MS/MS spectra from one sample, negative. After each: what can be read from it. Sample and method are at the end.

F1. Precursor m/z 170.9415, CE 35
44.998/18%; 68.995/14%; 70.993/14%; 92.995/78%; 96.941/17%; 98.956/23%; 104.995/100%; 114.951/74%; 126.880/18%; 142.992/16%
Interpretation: Not annotated. The spectrum may be mixed. It comes off at 7.6 min.

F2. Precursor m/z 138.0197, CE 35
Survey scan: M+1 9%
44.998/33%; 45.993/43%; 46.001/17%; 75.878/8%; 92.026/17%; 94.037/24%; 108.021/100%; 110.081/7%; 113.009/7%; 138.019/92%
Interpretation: Likely formula C6H5NO3 ([M-H]-, ion C6H4NO3-). It comes off at 7.5 min.

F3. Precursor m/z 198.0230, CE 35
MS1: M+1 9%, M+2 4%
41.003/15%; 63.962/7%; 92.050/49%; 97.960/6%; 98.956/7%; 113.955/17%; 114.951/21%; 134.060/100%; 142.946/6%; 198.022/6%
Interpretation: Likely formula C8H9NO3S ([M-H]-, ion C8H8NO3S-). Estimated probability 0.76. It comes off at 7.4 min.
Peak formulas, by exact mass: 198.022: C8H8NO3S- precursor; 134.060: C8H8NO-; 92.050: C6H6N-; 41.003: C2HO-
Structure candidates for C8H9NO3S [M-H]-, most likely first: 0.12 4-acetamidobenzenesulfinic acid, CC(=O)Nc1ccc(S(=O)O)cc1; 0.12 [acetyl(sulfino)amino]benzene, CC(=O)N(c1ccccc1)S(=O)O; 0.04 1-acetyl-4-(sulfinoamino)benzene, CC(=O)c1ccc(NS(=O)O)cc1; 0.72 none of these

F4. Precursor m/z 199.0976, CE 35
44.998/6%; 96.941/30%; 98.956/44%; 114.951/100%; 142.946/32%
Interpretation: Best ion formula, uncertain: C10H15O4-. Much of the strong signal is not assigned to this ion. The spectrum may be mixed. It comes off at 7.5 min.

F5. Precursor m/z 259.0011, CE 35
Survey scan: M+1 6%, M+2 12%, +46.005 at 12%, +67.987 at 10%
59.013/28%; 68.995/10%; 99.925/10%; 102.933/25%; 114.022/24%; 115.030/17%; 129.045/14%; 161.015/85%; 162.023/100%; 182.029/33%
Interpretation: No confident match or formula. It comes off at 7.7 min.

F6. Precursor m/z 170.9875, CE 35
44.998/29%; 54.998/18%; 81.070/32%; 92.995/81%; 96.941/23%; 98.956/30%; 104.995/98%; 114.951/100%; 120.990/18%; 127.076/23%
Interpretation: Best ion formula, uncertain: C5F5O-. This spectrum alone may not be enough to confirm it. Much of the strong signal is not assigned to this ion. The spectrum may be mixed. It comes off at 7.5 min.

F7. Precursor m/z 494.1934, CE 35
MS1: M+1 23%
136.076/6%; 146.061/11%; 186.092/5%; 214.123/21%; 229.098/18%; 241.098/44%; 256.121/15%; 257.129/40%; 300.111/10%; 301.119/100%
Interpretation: Best ion formula, uncertain: C26H28N3O7-. Estimated probability 0.73. It comes off at 7.7 min.
Peak formulas, by exact mass: 257.129: C15H17N2O2-; 241.098: C14H13N2O2-; 229.098: C13H13N2O2-; 214.123: C14H16NO-; 186.092: C12H12NO-; 146.061: C9H8NO-; 136.076: C8H10NO-

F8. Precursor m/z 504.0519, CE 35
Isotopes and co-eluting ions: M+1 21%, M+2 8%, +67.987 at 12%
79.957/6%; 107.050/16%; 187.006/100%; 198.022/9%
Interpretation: Ranked ion formulas (unconfirmed): C21H15FN3O9S- (100% of fragment height). It comes off at 7.4 min.

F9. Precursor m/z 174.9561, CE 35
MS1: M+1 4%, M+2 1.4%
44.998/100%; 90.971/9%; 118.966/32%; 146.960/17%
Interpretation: Reads as inorganic or metal-containing ion. Estimated probability 0.80. It comes off at 7.7 min.

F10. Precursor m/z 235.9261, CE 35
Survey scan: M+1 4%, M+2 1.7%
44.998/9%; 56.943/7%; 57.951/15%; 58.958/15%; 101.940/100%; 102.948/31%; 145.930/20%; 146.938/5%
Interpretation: Reads as inorganic or metal-containing ion. Estimated probability 0.80. It comes off at 7.7 min.

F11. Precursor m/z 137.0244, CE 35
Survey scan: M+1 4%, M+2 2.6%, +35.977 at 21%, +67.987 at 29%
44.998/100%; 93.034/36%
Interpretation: Likely formula C7H6O3 ([M-H]-, ion C7H5O3-). Estimated probability 0.87. It comes off at 7.6 min.
Peak formulas, by exact mass: 93.034: C6H5O-; 44.998: CHO2-
Structure candidates for C7H6O3 [M-H]-, most likely first: 0.28 Salicylic acid, O=C(O)c1ccccc1O; 0.17 4-oxocyclohexa-2,5-diene-1-carboxylic acid, O=C1C=CC(C(=O)O)C=C1; 0.55 none of these

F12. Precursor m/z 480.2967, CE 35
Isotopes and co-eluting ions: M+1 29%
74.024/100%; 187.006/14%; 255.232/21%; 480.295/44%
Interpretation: Best ion formula, uncertain: C26H42NO7-. Estimated probability 0.81. It comes off at 7.4 min.
Peak formulas, by exact mass: 480.295: C26H42NO7- precursor; 255.232: C16H31O2-; 74.024: C2H4NO2-

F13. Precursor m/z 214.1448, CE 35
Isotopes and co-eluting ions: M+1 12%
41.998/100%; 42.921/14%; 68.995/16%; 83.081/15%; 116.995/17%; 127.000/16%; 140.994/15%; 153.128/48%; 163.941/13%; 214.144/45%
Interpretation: Best ion formula, uncertain: C11H20NO3-. Estimated probability 0.84. It comes off at 7.5 min.
Peak formulas, by exact mass: 214.144: C11H20NO3- precursor; 153.128: C10H17O-; 41.998: CNO-

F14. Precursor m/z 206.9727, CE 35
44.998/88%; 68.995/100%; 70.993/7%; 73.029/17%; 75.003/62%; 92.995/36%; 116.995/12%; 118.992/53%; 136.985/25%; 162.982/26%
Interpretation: Not annotated. The spectrum may be mixed. It comes off at 7.7 min.

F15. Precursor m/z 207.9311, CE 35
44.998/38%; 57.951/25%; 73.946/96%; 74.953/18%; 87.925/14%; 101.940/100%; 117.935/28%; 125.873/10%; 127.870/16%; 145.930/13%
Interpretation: Reads as inorganic or metal-containing ion. Estimated probability 0.80. It comes off at 7.6 min.

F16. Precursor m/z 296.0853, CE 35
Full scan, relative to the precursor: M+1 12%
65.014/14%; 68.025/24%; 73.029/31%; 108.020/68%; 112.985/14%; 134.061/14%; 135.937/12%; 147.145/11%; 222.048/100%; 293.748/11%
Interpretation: Best ion formula, uncertain: C13H12F2N3O3-. Estimated probability 0.61. It comes off at 7.6 min.
Peak formulas, by exact mass: 222.048: C10H6F2N3O-; 134.061: C8H8NO-; 108.020: C4H2N3O-; 73.029: C3H5O2-; 65.014: C3HN2-

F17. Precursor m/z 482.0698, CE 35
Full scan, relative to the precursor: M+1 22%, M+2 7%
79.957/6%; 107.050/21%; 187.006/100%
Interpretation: Best ion formula, uncertain: C19H20N3O8S2-. Estimated probability 0.70. It comes off at 7.4 min.
Peak formulas, by exact mass: 187.006: C7H7O4S-; 107.050: C7H7O-

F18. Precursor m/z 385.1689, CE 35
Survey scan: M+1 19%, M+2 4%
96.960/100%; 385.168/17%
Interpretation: Likely formula C19H30O6S ([M-H]-, ion C19H29O6S-). Likely class: Steroids and steroid derivatives. Estimated probability 0.71. It comes off at 7.6 min.
Peak formulas, by exact mass: 385.168: C19H29O6S- precursor; 96.960: HO4S-
Structure candidates for C19H30O6S [M-H]-, most likely first: 0.13 CC12CCC(OS(=O)(=O)O)CC1=CCC1C2CCC2(C)C(O)C(O)CC12; 0.10 11-beta-Hydroxyandrosterone-3-sulfate, CC12CC(O)C3C(CCC4CC(OS(=O)(=O)O)CCC43C)C1CCC2=O; 0.77 none of these

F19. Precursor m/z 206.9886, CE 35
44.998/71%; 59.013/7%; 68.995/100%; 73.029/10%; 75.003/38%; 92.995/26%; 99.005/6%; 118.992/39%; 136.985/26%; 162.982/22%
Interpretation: Likely Hexafluoroacetylacetone, O=C(CC(=O)C(F)(F)F)C(F)(F)F (C5H2F6O2, [M-H]-). Estimated probability 0.74. The spectrum may be mixed. It comes off at 7.7 min.
Peak formulas, by exact mass: 162.982: C3F5O2-; 136.985: C4F3O2- from *C(=O)CC(=O)C(F)(F)F; 118.992: C2F5-; 99.005: C5HF2-; 92.995: C3F3-; 68.995: CF3-; 44.998: CHO2-
Structure candidates for C5H2F6O2 [M-H]-, most likely first: 0.74 Hexafluoroacetylacetone, O=C(CC(=O)C(F)(F)F)C(F)(F)F; 0.26 none of these

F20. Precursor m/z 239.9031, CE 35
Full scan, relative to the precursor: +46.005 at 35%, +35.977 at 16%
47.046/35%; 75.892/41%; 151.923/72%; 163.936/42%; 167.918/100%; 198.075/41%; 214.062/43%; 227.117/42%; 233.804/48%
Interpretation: Reads as inorganic or metal-containing ion. Estimated probability 0.65. It comes off at 7.7 min.

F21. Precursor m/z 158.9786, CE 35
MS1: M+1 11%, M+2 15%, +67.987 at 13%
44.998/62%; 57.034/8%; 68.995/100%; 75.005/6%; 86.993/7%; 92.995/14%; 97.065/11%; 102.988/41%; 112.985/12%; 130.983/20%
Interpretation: Likely magnesium adduct ion: MgC4H2NO3Na-. Estimated probability 0.52. It comes off at 7.7 min.

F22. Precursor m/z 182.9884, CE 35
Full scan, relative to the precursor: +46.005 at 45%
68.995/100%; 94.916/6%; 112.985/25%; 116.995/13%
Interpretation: Best ion formula, uncertain: C3HF6O2-. This spectrum alone may not be enough to confirm it. Estimated probability 0.77. It comes off at 7.6 min.
Peak formulas, by exact mass: 112.985: C2F3O2-; 68.995: CF3-

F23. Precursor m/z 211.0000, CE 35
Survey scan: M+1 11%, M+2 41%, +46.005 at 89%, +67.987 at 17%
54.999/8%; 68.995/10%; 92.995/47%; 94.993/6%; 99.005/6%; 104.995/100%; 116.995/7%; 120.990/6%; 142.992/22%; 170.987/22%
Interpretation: Best ion formula, uncertain: C5H2F7O-. Estimated probability 0.86. It comes off at 7.7 min.
Peak formulas, by exact mass: 142.992: C4F5-; 116.995: C2HF4O-; 104.995: C4F3-; 92.995: C3F3-; 68.995: CF3-; 54.999: C3F-

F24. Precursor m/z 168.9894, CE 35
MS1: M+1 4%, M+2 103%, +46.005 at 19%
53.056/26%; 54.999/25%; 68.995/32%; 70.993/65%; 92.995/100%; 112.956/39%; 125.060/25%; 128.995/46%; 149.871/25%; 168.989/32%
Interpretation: Best ion formula, uncertain: C3F7-. Much of the strong signal is not assigned to this ion. It comes off at 7.5 min.

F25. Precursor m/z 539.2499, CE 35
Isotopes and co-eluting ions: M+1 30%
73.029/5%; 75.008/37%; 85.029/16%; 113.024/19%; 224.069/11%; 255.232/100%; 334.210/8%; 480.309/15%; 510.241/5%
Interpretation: [M-H]- of C27H40O11; a weak lead is CC12CCC(OC3OC(C(=O)O)C(O)C(O)C3O)CC1CCC1C2C(=O)CC2(C)C1CCC2(O)C(=O)CO or something close to it. A better scan would help confirm this. Estimated probability 0.52. It comes off at 7.5 min.
Peak formulas, by exact mass: 255.232: C16H31O2-; 113.024: C5H5O3-; 85.029: C4H5O2-; 75.008: C2H3O3-; 73.029: C3H5O2-

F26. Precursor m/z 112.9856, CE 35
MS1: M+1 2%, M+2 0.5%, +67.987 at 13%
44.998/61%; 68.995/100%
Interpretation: Likely Trifluoroacetic acid, O=C(O)C(F)(F)F (C2HF3O2, [M-H]-). Estimated probability 0.81. It comes off at 7.7 min.
Peak formulas, by exact mass: 68.995: CF3-
Structure candidates for C2HF3O2 [M-H]-, most likely first: 0.81 Trifluoroacetic acid, O=C(O)C(F)(F)F; 0.19 none of these

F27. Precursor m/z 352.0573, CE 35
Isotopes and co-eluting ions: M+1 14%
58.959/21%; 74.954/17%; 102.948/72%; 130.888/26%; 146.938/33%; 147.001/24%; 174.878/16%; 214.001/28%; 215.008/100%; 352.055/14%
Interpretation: Tentatively 4'-O-Demethyl pantoprazole sulfide, COc1c(CSc2nc3ccc(OC(F)F)cc3[nH]2)[nH]ccc1=O (C15H13F2N3O3S, [M-H]-). Much of the strong signal is not assigned to this ion. It comes off at 7.5 min.

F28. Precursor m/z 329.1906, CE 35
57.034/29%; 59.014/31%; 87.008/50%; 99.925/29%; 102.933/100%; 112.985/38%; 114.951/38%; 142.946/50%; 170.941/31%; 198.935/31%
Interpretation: Not annotated. The spectrum may be mixed. It comes off at 7.6 min.

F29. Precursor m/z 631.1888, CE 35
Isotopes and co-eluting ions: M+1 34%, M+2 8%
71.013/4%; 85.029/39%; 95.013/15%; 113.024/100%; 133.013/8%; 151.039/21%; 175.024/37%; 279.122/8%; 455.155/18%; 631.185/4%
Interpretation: Likely formula C27H36O17 ([M-H]-, ion C27H35O17-). Estimated probability 0.80. It comes off at 7.5 min.
Peak formulas, by exact mass: 631.185: C27H35O17- precursor; 455.155: C21H27O11-; 279.122: C15H19O5-; 175.024: C6H7O6-; 151.039: C8H7O3-; 133.013: C4H5O5-; 113.024: C5H5O3-; 95.013: C5H3O2-; 85.029: C4H5O2-; 71.013: C3H3O2-

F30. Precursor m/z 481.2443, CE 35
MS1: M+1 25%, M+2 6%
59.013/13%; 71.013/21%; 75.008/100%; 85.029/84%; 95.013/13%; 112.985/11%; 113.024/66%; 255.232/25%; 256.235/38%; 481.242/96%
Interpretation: [M-H]- of C25H38O9; a weak lead is 11-beta-hydroxyandrosterone-3-glucuronide, CC12CC(O)C3C(CCC4CC(OC5OC(C(=O)O)C(O)C(O)C5O)CCC43C)C1CCC2=O or something close to it. Estimated probability 0.50. It comes off at 7.8 min.
Peak formulas, by exact mass: 481.242: C25H37O9- precursor; 255.232: C16H31O2-; 113.024: C5H5O3-; 95.013: C5H3O2-; 85.029: C4H5O2-; 75.008: C2H3O3-; 71.013: C3H3O2-; 59.013: C2H3O2-
Structure candidates for C25H38O9 [M-H]-, most likely first: 0.38 11-beta-hydroxyandrosterone-3-glucuronide, CC12CC(O)C3C(CCC4CC(OC5OC(C(=O)O)C(O)C(O)C5O)CCC43C)C1CCC2=O; 0.04 CC12CCC3C(CCC4CC(OC5OC(C(=O)O)C(O)C(O)C5O)CC(O)C43C)C1CCC2=O; 0.58 none of these

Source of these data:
Sample origin: Homo sapiens
Instrument: Thermo Orbitrap Fusion Lumos Tribrid
Study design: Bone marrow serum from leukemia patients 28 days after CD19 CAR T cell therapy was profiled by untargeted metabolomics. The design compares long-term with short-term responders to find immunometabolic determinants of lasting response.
Time: day 28 after CAR T infusion
Method: reversed-phase negative
Treatment: CD19 CAR T cell therapy
Clinical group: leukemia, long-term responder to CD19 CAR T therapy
Material: bone marrow serum
Title: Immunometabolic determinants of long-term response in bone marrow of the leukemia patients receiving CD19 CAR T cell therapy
